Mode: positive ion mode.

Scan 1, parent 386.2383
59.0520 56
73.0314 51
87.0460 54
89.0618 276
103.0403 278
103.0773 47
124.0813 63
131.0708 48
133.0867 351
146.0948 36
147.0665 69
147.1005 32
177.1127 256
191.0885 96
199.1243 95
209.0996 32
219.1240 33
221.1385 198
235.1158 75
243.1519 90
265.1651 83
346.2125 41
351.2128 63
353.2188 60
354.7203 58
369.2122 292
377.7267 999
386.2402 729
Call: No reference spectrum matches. No confident formula. Losses from the precursor: NH3 to 369.2122. Fragments with one fitting formula: 133.0867 C6H13O3+. Commonly read as 133.0867 (polyethylene glycol unit), though other structures fit. RT 0.4 min.

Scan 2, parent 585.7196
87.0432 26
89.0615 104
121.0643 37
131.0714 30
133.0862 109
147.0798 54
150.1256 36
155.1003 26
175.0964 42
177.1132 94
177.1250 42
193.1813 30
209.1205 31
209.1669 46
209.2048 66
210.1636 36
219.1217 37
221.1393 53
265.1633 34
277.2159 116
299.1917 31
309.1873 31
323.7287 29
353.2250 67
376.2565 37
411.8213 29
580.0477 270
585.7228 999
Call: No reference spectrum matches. No confident formula. Fragments with one fitting formula: 131.0714 C6H11O3+, 87.0432 C4H7O2+. RT 0.7 min.

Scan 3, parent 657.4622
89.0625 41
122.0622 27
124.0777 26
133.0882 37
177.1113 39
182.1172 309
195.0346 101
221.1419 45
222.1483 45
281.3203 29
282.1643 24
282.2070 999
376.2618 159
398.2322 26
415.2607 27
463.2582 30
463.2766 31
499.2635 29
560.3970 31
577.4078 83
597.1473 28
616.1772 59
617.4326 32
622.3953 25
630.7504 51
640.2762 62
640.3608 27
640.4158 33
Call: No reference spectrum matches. Ranked ion formulas (unconfirmed): C42H61N2O4+ (68% of fragment height). RT 0.7 min.

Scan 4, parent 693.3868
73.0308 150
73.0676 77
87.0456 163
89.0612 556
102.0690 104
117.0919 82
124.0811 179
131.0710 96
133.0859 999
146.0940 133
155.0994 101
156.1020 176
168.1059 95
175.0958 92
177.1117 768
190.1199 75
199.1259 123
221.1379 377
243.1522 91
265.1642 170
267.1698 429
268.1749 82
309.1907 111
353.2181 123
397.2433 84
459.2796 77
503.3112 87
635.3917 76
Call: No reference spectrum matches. No confident formula. Fragments with one fitting formula: 131.0710 C6H11O3+, 117.0919 C6H13O2+. RT 0.3 min.

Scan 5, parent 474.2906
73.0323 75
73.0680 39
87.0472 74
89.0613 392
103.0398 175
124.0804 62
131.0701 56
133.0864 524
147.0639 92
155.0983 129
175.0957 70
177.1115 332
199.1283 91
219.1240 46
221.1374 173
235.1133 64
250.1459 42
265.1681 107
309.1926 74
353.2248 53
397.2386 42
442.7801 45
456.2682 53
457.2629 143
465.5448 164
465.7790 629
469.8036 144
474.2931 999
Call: Tentative composition C20H44NO11+. This spectrum alone may not be enough to confirm it. RT 0.4 min.

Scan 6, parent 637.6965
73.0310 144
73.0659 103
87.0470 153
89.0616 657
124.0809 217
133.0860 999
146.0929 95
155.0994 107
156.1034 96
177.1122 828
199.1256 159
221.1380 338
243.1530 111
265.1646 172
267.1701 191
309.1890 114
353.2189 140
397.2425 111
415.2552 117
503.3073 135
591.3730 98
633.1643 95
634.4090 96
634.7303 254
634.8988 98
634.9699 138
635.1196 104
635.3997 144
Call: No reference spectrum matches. No confident formula. Fragments with one fitting formula: 73.0659 C4H9O+. RT 0.3 min.

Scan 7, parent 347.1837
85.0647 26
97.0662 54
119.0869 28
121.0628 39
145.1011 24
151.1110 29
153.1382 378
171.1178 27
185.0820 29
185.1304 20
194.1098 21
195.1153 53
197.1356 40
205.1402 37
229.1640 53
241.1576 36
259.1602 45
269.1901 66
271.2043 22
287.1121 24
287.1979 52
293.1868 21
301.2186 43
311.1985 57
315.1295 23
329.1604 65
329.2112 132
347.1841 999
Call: Tentative composition C20H27O5+. This spectrum alone may not be enough to confirm it. RT 0.5 min.

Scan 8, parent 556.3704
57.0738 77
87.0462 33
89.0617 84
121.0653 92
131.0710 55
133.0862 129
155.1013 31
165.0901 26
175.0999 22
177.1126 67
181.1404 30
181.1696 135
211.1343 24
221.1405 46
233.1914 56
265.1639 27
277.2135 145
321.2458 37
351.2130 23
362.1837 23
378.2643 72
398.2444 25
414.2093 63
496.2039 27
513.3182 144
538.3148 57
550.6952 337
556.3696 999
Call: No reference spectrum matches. No confident formula. Fragments with one fitting formula: 131.0710 C6H11O3+, 121.0653 C8H9O+. RT 0.7 min.

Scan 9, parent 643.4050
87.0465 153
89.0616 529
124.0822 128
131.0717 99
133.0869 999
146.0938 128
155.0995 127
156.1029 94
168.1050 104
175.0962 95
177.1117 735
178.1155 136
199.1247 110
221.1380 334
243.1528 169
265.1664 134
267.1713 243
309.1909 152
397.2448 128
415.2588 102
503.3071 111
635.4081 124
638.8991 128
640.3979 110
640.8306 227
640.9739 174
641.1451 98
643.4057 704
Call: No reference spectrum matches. No confident formula. Fragments with one fitting formula: 156.1029 C8H14NO2+, 133.0869 C6H13O3+. Commonly read as 133.0869 (polyethylene glycol unit), though other structures fit. RT 0.3 min.

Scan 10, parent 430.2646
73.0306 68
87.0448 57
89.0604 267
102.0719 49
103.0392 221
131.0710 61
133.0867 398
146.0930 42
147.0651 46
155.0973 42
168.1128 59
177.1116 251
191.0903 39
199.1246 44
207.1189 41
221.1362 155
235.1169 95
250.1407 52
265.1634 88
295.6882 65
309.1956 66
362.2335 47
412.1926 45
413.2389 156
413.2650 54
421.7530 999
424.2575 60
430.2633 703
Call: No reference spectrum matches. No confident formula. Losses from the precursor: NH3 to 413.2389. Fragments with one fitting formula: 168.1128 C8H14N3O+, 133.0867 C6H13O3+, 131.0710 C6H11O3+, 103.0392 C4H7O3+, 89.0604 C4H9O2+, 87.0448 C4H7O2+. Commonly read as 133.0867 (polyethylene glycol unit), 89.0604 (polyethylene glycol unit), though other structures fit. RT 0.4 min.

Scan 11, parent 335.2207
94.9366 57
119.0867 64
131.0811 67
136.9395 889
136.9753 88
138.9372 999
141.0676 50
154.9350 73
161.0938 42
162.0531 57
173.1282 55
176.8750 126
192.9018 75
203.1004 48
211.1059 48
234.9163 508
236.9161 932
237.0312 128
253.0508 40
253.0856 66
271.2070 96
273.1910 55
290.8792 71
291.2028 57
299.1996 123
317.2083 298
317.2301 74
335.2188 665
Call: Tentative composition C20H31O4+. This spectrum alone may not be enough to confirm it. Some main peaks are unassigned, so the spectrum may be mixed. RT 0.5 min.

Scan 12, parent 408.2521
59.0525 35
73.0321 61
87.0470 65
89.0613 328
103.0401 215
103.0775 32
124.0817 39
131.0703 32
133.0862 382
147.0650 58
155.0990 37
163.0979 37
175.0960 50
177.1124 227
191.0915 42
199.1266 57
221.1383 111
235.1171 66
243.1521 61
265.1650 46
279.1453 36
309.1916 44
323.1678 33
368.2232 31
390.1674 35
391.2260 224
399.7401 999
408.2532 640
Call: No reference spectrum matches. No confident formula. Losses from the precursor: NH3 to 391.2260. Fragments with one fitting formula: 103.0401 C4H7O3+. RT 0.4 min.

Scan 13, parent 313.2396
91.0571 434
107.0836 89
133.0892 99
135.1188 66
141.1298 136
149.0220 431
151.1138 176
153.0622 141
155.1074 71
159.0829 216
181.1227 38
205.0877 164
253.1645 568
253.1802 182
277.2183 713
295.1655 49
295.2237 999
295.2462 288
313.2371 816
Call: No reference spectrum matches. No confident formula. Losses from the precursor: 2 H2O to 277.2183. Fragments with one fitting formula: 155.1074 C9H15O2+. RT 0.5 min.

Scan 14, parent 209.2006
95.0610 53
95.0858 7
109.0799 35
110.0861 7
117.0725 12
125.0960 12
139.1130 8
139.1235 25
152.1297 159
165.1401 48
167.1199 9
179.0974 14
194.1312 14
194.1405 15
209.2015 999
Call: Composition C13H25N2+; not identified further. A better scan would help confirm this. RT 0.8 min.

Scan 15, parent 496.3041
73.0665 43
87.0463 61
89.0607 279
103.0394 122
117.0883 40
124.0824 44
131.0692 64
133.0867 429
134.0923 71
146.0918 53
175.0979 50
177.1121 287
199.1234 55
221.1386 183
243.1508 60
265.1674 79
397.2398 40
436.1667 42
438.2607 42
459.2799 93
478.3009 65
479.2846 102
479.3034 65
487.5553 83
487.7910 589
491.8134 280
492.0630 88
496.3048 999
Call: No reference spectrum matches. No confident formula. Fragments with one fitting formula: 146.0918 C5H12N3O2+, 133.0867 C6H13O3+, 103.0394 C4H7O3+, 89.0607 C4H9O2+. Commonly read as 133.0867 (polyethylene glycol unit), 89.0607 (polyethylene glycol unit), though other structures fit. RT 0.4 min.

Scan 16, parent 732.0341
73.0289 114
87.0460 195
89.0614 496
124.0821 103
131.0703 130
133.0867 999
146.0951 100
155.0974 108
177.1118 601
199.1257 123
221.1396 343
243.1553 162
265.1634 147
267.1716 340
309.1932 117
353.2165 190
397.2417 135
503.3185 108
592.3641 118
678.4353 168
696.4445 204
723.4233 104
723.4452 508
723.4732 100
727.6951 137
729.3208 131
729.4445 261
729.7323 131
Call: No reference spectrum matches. No confident formula. Fragments with one fitting formula: 133.0867 C6H13O3+, 73.0289 C3H5O2+. Commonly read as 133.0867 (polyethylene glycol unit), though other structures fit. RT 0.4 min.

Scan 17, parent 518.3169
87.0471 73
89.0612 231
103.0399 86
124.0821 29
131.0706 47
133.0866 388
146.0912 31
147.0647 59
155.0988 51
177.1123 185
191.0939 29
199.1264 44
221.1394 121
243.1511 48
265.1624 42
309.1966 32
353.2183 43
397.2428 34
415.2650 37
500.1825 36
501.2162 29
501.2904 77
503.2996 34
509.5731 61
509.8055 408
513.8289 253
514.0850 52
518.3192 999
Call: Tentative composition C22H48NO12+. This spectrum alone may not be enough to confirm it. RT 0.4 min.

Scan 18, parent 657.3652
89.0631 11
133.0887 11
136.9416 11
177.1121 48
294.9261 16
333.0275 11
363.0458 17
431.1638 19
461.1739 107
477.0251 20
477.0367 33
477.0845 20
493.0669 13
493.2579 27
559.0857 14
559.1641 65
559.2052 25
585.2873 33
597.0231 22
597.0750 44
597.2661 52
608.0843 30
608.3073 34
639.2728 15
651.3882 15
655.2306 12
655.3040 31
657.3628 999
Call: Composition C28H58NaO15+; not identified further. Another ion of the same compound would help confirm this. RT 0.5 min.

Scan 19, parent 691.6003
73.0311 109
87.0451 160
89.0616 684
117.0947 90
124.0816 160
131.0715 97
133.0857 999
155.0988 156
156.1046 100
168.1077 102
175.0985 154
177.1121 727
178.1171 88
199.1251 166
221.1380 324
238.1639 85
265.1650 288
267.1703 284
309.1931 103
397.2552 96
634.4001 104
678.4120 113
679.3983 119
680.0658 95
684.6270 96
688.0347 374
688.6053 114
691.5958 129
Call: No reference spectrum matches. No confident formula. Fragments with one fitting formula: 131.0715 C6H11O3+, 87.0451 C4H7O2+. RT 0.4 min.

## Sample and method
Organism: Rattus norvegicus
This injection: material: mammary gland fat pad; method: QTOF positive mode
Study: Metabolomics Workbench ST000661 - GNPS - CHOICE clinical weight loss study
